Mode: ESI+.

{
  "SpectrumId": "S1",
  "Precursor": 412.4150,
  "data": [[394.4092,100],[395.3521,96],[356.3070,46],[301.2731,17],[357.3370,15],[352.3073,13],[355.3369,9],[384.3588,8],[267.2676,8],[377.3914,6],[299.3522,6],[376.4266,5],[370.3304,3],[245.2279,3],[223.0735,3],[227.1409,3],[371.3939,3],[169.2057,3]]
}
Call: Tentative composition C26H54NO2+. Some main peaks are unassigned, so the spectrum may be mixed. Observed at 31.2 min.

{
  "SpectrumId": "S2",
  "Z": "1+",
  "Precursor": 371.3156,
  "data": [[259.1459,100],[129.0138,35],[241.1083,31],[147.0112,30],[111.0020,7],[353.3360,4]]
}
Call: Composition C22H43O4+; not identified further. A better scan would help confirm this. Some main peaks are unassigned, so the spectrum may be mixed. Observed at 31.2 min.

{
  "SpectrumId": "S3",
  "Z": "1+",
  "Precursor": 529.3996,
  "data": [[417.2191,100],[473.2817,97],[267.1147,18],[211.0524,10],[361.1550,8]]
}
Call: Tentative composition C32H53N2O4+. This ion alone may not settle the call. Some main peaks are unassigned, so the spectrum may be mixed. Observed at 31.3 min.

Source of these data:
Species: Homo sapiens
Mass spectrometer: LTQ Orbitrap Velos
Sample: method: lipidomics, positive mode, HSS T3 column, LTQ Orbitrap Velos; treatment: mock infection; extract: MPLEx chloroform phase (lipids); time: 48 h; material: primary human microvascular endothelial cells
Study: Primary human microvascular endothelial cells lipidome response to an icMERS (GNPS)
